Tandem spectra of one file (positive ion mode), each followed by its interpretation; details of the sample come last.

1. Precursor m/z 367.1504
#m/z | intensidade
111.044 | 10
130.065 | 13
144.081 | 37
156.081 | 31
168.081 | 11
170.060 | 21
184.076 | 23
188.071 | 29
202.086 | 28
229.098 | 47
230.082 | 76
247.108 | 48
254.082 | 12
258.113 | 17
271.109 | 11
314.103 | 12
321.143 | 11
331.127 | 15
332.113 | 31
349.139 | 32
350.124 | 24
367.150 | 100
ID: Precursor loses NH3 to 350.124, H2O to 349.139, H2O + NH3 to 332.113. By mass alone: 168.081 C12H10N+, 156.081 C11H10N+, 144.081 C10H10N+, 130.065 C9H8N+, 111.044 C6H7O2+. Commonly read as 130.065 (indole methylene), though other structures fit. No confident formula. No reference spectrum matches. RT = 173 s

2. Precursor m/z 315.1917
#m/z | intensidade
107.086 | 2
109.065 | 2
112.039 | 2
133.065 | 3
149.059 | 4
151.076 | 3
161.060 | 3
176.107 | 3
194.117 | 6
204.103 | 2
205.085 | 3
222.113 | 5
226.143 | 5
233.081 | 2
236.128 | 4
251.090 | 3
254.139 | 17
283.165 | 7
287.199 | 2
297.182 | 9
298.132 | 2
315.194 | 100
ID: Precursor loses H2O to 297.182, CH4O to 283.165. By mass alone: 112.039 C5H6NO2+, 107.086 C8H11+. No confident formula. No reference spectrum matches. RT = 196 s

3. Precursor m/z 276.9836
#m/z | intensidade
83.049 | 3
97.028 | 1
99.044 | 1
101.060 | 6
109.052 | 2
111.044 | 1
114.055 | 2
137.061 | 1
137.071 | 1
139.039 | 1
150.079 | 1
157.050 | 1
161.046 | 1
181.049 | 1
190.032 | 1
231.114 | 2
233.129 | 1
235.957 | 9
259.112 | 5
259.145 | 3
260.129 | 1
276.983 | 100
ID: By mass alone: 97.028 C5H5O2+. No confident formula. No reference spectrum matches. RT = 155 s

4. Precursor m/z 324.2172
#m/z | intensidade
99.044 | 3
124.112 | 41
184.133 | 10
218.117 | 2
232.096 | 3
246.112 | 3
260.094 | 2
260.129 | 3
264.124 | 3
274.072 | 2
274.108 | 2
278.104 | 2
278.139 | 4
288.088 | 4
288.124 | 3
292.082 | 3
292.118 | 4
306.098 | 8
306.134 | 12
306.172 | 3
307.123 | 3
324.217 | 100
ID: Ion C18H30NO4+, likely [M+H]+ of C18H29NO4; structure open. RT = 242 s

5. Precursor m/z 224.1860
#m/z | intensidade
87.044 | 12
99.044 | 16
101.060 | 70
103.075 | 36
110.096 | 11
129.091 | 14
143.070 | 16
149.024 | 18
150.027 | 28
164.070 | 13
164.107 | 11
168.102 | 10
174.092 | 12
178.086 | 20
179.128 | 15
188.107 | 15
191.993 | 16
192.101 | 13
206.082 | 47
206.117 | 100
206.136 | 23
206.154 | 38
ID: Precursor loses C2H7N to 179.128. Tentative composition C10H26NO4+. This spectrum alone may not be enough to confirm it. RT = 159 s

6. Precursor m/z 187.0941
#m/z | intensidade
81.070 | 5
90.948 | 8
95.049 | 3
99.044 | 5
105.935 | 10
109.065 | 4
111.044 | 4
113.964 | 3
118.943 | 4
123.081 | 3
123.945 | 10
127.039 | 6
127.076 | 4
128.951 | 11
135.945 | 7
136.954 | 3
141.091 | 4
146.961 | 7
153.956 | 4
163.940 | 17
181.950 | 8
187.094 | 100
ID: Composition C7H16NaO4+; not identified further. Another ion of the same compound would help confirm this. RT = 118 s

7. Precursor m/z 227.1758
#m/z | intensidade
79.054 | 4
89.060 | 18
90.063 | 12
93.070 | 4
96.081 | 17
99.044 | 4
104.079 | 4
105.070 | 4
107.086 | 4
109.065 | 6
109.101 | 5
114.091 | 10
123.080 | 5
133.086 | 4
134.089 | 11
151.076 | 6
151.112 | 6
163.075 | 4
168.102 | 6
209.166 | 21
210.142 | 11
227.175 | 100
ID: Precursor loses C3H9N to 168.102. Tentative composition C12H23N2O2+. This scan alone may not settle the call. RT = 156 s

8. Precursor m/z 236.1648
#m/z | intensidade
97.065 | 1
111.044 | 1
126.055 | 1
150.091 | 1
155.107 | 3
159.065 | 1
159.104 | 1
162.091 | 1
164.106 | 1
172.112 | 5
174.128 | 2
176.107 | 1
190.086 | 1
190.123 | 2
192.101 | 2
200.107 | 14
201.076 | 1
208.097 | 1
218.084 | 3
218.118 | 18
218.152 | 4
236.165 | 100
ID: Precursor loses C2H6O to 190.123. Tentative composition C14H22NO2+. RT = 143 s

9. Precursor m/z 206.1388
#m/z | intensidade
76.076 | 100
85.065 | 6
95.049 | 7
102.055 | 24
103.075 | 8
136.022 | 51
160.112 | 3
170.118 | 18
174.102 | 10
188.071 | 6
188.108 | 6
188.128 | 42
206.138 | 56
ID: Precursor loses H2O to 188.128, 2 H2O to 170.118. Likely Dexpanthenol, CC(C)(CO)C(O)C(=O)NCCCO (C9H19NO4, [M+H]+). RT = 113 s.
Chance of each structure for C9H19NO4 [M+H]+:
  Dexpanthenol, CC(C)(CO)C(O)C(=O)NCCCO: 81%
  none of these: 19%

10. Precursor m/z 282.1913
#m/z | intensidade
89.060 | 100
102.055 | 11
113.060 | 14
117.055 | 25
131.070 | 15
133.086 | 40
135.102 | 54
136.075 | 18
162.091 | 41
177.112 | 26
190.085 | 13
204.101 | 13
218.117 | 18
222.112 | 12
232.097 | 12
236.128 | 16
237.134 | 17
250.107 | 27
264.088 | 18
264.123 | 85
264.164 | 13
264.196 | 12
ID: Precursor loses C2H7N to 237.134. Ion C12H28NO6+, likely [M+NH4]+ of C12H24O6; structure open. RT = 218 s

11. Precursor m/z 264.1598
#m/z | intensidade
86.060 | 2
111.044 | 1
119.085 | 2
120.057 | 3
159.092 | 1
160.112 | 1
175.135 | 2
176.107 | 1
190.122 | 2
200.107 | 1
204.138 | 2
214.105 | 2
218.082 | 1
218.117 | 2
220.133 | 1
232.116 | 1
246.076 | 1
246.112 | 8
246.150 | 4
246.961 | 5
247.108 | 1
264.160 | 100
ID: Precursor loses H2O to 246.150, C2H6O to 218.117, C2H4O2 to 204.138. Ion C15H22NO3+, likely [M+H]+ of C15H21NO3; structure open. RT = 181 s

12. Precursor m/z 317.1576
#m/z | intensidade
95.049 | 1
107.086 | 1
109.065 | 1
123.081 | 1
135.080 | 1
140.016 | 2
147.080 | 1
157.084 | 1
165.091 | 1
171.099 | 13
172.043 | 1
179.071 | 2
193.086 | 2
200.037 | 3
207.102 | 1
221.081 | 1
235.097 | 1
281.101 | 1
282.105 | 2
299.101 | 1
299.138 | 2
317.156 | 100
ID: Precursor loses C6H10O4 to 171.099. Tentative composition C13H26NaO7+. Another ion of the same compound would help confirm this. RT = 225 s

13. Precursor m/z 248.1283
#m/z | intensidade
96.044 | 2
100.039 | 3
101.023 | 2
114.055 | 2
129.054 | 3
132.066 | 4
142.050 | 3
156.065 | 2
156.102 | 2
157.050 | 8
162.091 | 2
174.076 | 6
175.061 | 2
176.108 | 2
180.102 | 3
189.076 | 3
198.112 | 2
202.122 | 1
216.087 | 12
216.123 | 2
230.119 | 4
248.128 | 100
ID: Precursor loses H2O to 230.119, CH2O2 to 202.122. Tentative composition C14H18NO3+. RT = 123 s

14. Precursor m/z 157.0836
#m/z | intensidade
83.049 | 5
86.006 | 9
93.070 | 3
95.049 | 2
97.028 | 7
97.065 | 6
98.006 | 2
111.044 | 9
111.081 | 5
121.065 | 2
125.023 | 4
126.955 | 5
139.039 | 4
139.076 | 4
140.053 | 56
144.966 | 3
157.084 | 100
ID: Tentative composition C6H14NaO3+. Another ion of the same compound would help confirm this. RT = 126 s

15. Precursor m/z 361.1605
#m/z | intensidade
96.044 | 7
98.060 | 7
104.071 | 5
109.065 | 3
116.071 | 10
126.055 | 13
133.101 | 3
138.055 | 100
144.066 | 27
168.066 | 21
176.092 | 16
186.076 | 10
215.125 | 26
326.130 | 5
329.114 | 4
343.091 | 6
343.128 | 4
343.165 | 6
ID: By mass alone: 168.066 C8H10NO3+, 144.066 C6H10NO3+, 138.055 C7H8NO2+, 126.055 C6H8NO2+, 116.071 C5H10NO2+, 98.060 C5H8NO+, 96.044 C5H6NO+. Candidate ion formulas, none certain: C15H25N2O8+, score 0.31. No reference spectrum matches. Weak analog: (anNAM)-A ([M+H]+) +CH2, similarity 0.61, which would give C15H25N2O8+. RT = 226 s

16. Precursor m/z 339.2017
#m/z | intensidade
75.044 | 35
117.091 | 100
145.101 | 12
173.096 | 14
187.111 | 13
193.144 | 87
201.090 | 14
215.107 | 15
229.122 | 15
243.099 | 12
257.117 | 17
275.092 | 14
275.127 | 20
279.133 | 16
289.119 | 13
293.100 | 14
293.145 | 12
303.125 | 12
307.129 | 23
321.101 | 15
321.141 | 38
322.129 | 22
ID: Precursor loses C6H10O4 to 193.144. By mass alone: 117.091 C6H13O2+, 75.044 C3H7O2+. No confident formula. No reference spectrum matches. RT = 239 s

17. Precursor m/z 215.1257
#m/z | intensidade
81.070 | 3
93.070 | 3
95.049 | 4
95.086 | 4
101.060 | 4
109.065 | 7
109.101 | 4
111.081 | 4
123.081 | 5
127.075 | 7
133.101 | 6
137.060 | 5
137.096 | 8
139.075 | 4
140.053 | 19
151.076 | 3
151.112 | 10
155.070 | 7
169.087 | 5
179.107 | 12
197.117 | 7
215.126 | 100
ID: Composition C9H20NaO4+; not identified further. Another ion of the same compound would help confirm this. RT = 250 s

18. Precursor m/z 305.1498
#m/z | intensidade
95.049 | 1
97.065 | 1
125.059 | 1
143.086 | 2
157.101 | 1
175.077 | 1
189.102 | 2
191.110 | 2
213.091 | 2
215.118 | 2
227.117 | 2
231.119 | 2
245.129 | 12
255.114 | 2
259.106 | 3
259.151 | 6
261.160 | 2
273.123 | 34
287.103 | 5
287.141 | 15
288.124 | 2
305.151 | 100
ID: Precursor loses CH4O to 273.123, C2H4O2 to 245.129. Ion C16H21N2O4+, likely [M+H]+ of C16H20N2O4; structure open. RT = 203 s

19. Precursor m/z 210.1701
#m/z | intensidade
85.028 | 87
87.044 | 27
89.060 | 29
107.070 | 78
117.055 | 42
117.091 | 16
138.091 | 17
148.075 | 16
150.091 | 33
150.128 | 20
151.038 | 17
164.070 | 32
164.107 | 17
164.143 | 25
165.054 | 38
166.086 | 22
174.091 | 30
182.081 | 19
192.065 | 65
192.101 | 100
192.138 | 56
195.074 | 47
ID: Tentative composition C9H24NO4+. This spectrum alone may not be enough to confirm it. RT = 136 s

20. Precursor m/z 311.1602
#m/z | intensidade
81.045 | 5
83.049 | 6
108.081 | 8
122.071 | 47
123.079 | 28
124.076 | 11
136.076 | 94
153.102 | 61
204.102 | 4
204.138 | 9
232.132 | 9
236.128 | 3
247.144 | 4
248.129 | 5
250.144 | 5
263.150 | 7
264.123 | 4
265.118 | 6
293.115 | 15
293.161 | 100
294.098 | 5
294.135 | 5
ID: Reads as metal adduct ion. RT = 117 s

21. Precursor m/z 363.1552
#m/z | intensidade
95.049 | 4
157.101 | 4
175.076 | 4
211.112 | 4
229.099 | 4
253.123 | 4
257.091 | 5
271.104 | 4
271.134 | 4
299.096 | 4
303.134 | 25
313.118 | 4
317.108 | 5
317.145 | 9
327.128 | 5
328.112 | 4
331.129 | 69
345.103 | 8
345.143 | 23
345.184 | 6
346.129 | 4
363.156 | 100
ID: Precursor loses H2O to 345.143, CH4O to 331.129, C2H4O2 to 303.134. Tentative composition C18H23N2O6+. RT = 209 s

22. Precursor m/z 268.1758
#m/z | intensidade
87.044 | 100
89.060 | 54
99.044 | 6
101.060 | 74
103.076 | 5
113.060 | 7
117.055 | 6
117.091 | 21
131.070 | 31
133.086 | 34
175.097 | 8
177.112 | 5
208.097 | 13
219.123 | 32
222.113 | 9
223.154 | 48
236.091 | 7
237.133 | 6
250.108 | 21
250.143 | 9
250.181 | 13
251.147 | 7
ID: Precursor loses CH3NO to 223.154. Ion C11H26NO6+, likely [M+NH4]+ of C11H22O6; structure open. RT = 214 s.
Chance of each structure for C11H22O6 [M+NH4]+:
  methyl 3-[2-[2-(2-methoxyethoxy)ethoxy]ethoxy]propanoate, COCCOCCOCCOCCC(=O)OC: 12%
  none of these: 88%

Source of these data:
Source given for the study: environmental samples
Instrument: Q Exactive
Preparation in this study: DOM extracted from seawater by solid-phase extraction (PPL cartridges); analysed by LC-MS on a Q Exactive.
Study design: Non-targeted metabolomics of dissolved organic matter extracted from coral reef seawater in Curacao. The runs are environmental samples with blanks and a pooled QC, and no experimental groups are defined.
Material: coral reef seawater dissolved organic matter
Method: Q Exactive LC-MS
Extract: solid-phase extraction (PPL)
Setting: coral reef
Data set: DOM - Curacao Coral Reef
Accession: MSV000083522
